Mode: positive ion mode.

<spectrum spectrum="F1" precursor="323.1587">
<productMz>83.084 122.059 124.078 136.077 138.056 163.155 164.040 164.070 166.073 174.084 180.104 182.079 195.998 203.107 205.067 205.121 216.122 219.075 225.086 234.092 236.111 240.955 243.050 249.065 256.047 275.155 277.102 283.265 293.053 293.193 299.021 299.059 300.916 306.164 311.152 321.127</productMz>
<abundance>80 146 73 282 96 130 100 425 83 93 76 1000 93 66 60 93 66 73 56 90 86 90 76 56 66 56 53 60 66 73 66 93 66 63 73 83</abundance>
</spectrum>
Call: Best ion formula, uncertain: C16H23N2O5+. This scan alone may not settle the call. It comes off at 157 s.

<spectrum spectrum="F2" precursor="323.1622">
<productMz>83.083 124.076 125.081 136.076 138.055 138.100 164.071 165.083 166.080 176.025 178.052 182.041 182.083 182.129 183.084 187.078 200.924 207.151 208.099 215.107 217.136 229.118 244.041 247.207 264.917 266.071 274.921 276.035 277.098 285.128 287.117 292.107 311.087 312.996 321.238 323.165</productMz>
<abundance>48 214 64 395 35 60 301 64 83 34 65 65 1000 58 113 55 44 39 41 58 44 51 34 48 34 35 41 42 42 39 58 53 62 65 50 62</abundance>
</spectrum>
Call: Best ion formula, uncertain: C16H23N2O5+. This scan alone may not settle the call. It comes off at 157 s.

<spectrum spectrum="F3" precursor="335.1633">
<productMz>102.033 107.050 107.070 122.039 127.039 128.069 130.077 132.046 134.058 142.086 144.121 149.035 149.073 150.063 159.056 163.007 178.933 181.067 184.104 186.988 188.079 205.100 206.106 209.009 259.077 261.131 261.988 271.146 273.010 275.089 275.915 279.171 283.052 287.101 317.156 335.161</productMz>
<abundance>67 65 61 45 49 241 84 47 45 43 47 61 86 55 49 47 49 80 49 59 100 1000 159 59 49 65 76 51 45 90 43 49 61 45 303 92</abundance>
<annotation>"C7H4N+" "C7H7O+" "C4H11O3+" "" "C6H7O3+" "" "" "" "" "C7H12NO2+" "" "C7H5N2O2+" "" "" "C9H7N2O+" "" "" "" "" "" "" "C16H13+" "" "" "" "" "" "C16H19N2O2+ loss of CH2O2 + H2O" "" "" "" "C15H23N2O3+ loss of C2O2" "" "C15H15N2O4+ loss of C2H8O" "" "C17H23N2O5+ (precursor)"</annotation>
</spectrum>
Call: Best ion formula, uncertain: C17H23N2O5+. This scan alone may not settle the call. It comes off at 162 s.
Chance of each structure for C17H22N2O5 [M+H]+: O=C1COC(c2ccc(NC(=O)C3CCOCC3)cc2)C(CO)N1: 20%; other: 80%

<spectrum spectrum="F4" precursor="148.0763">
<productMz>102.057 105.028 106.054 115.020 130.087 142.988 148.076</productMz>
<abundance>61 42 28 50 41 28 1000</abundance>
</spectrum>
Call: Best ion formula, uncertain: C9H10NO+. This scan alone may not settle the call. It comes off at 163 s.

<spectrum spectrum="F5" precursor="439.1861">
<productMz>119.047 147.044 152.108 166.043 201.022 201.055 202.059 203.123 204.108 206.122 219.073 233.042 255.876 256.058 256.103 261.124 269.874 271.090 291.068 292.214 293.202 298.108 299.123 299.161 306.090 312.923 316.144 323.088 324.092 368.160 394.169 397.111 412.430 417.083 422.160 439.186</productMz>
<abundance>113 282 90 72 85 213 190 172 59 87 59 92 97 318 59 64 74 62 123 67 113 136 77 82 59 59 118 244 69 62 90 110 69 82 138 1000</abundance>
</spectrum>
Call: Best ion formula, uncertain: C24H27N2O6+. This scan alone may not settle the call. It comes off at 165 s.

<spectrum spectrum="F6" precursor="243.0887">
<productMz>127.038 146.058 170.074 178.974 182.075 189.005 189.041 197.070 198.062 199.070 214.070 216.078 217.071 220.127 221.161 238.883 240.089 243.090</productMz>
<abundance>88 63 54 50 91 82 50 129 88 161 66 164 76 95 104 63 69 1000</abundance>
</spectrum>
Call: [M+H]+ of C12H10N4O2; a weak lead is lumichrome, Cc1cc2nc3[nH]c(=O)[nH]c(=O)c3nc2cc1C or something close to it. It comes off at 177 s.

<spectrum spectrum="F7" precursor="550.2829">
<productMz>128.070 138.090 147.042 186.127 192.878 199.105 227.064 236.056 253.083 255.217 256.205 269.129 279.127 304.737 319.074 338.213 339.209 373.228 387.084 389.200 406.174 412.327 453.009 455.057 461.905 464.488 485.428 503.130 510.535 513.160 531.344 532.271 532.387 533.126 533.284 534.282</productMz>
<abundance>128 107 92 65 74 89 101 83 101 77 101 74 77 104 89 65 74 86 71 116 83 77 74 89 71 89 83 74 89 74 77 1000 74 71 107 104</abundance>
<annotation>"C6H10NO2+" "" "C7H8NaO2+" "" "" "" "" "" "" "" "" "" "C12H23O5S+" "" "" "" "" "" "" "" "" "" "" "" "" "" "" "" "" "" "" "C27H43NNaO6S+ loss of H2O" "" "" "" ""</annotation>
</spectrum>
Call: Best ion formula, uncertain: C27H45NNaO7S+. This ion alone may not settle the call. It comes off at 178 s.

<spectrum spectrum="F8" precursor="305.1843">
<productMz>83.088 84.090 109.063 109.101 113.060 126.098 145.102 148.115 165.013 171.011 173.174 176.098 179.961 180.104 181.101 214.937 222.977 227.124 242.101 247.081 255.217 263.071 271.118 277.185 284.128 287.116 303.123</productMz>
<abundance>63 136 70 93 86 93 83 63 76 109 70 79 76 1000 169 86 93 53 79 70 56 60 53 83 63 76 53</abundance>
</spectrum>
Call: Best ion formula, uncertain: C17H25N2O3+. This scan alone may not settle the call. Much of the strong signal is not assigned to this ion. It comes off at 181 s.

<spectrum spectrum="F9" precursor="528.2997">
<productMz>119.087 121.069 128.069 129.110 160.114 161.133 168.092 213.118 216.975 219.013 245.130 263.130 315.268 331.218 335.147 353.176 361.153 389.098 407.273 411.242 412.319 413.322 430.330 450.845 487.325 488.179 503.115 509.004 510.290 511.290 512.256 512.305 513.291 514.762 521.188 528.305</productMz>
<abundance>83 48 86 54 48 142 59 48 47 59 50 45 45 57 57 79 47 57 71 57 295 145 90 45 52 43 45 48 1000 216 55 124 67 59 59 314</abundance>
<annotation>"" "C5H13OS+" "C6H10NO2+" "" "" "C12H17+" "" "" "" "C11H7O3S+" "" "" "C22H35O+" "" "C18H23O6+" "C19H29O4S+" "" "" "" "C19H39O7S+" "" "" "C27H44NO3+ loss of H2O4S" "" "" "" "" "" "C27H44NO6S+ loss of H2O" "" "" "" "" "" "" "C27H46NO7S+ (precursor)"</annotation>
</spectrum>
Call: Best ion formula, uncertain: C27H46NO7S+. It comes off at 186 s.

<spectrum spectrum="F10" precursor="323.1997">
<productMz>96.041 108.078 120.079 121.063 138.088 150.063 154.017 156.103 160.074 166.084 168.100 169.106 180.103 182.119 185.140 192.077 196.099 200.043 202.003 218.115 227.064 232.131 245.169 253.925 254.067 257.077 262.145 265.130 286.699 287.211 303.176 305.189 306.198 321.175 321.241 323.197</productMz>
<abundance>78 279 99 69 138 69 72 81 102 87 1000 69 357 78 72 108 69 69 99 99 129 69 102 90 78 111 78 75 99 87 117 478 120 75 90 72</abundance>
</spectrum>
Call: Best ion formula, uncertain: C17H27N2O4+. This scan alone may not settle the call. Much of the strong signal is not assigned to this ion. It comes off at 188 s.

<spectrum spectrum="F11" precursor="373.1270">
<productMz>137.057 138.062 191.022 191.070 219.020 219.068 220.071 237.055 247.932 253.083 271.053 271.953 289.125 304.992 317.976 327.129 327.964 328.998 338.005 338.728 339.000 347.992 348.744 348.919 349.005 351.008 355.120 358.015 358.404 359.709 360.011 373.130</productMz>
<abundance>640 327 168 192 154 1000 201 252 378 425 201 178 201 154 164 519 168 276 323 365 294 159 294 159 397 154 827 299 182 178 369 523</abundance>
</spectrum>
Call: Best ion formula, uncertain: C20H21O7+. This scan alone may not settle the call. Much of the strong signal is not assigned to this ion. It comes off at 193 s.

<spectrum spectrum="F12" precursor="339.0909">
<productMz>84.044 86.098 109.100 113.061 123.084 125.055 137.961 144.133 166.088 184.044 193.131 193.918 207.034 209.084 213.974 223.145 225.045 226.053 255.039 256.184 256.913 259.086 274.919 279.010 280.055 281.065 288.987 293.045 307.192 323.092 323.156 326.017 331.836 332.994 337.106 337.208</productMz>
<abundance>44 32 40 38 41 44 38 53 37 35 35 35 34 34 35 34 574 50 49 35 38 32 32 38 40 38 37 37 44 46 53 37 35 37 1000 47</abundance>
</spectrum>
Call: Likely siloxane background ion. This scan alone may not settle the call. It comes off at 198 s.

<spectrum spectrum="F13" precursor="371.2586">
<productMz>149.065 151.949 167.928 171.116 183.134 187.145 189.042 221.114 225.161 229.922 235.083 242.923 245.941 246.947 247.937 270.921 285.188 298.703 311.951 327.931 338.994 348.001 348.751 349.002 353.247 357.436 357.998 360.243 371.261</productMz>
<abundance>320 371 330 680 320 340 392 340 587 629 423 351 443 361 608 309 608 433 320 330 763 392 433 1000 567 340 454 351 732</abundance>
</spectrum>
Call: Best ion formula, uncertain: C24H35O3+. Much of the strong signal is not assigned to this ion. It comes off at 201 s.

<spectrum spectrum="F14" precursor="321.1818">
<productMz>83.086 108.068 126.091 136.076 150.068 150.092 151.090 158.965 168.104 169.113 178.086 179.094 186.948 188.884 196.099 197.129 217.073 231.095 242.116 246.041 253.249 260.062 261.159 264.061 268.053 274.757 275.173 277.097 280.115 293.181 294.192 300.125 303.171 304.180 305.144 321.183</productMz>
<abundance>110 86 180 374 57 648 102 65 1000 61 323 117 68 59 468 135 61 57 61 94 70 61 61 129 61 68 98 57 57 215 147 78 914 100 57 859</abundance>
<annotation>"C6H11+" "" "C7H12NO+" "C8H10NO+" "" "C9H12NO+" "" "" "" "" "C10H12NO2+" "" "" "" "" "C10H17N2O2+" "" "" "" "" "" "" "C15H21N2O2+ loss of C2H4O2" "" "" "" "C16H23N2O2+ loss of CH2O2" "" "" "" "" "" "C17H23N2O3+ loss of H2O" "" "" "C17H25N2O4+ (precursor)"</annotation>
</spectrum>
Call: Best ion formula, uncertain: C17H25N2O4+. It comes off at 201 s.

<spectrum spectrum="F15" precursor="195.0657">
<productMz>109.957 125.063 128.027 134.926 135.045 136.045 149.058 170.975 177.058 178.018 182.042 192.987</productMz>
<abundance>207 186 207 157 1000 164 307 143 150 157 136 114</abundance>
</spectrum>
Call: C10H11O4+; most likely C10H10O4 as [M+H]+. No structure assigned. It comes off at 206 s.

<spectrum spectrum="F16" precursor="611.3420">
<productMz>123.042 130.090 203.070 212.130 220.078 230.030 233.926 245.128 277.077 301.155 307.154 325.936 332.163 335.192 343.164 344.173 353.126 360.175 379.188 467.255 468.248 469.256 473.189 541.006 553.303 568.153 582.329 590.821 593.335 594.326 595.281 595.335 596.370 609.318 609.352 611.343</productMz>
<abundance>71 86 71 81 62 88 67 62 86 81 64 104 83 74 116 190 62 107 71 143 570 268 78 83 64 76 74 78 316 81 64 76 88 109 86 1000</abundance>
<annotation>"" "" "C12H11O3+" "C11H18NO3+" "" "C8H8NO7+" "" "C14H17N2O2+" "" "C17H21N2O3+" "" "" "" "C13H27N4O6+" "" "" "C18H17N4O4+" "C15H26N3O7+" "" "" "C26H34N3O5+" "C28H37O6+" "" "" "C30H41N4O6+ loss of C3H6O" "" "" "" "C33H45N4O6+ loss of H2O" "" "" "" "" "" "" "C33H47N4O7+ (precursor)"</annotation>
</spectrum>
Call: C33H47N4O7+; most likely C33H46N4O7 as [M+H]+. No structure assigned. This scan alone may not settle the call. It comes off at 207 s.
Chance of each structure for C33H46N4O7 [M+H]+: CCC1C(C=C2NC(Cc3[nH]c(CC4NC(=O)C(C(C)O)=C4C)c(C)c3CCC(=O)O)=C(CCC(=O)O)C2C)NC(=O)C1C: 6%; CC=C1C(O)NC(Cc2[nH]c(C=c3[nH]c(=C(O)C4NC(=O)C(C)C4CC)c(C)c3CCC(=O)O)c(CCC(=O)O)c2C)C1C: 4%; other: 90%

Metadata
Sample origin: Homo sapiens
Acquired on: impact
Time: day 24
Method: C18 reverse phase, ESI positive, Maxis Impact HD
Clinical group: healthy
Material: feces
Extract: ethanol-water (9:1)
Study: Malawi Legume Study
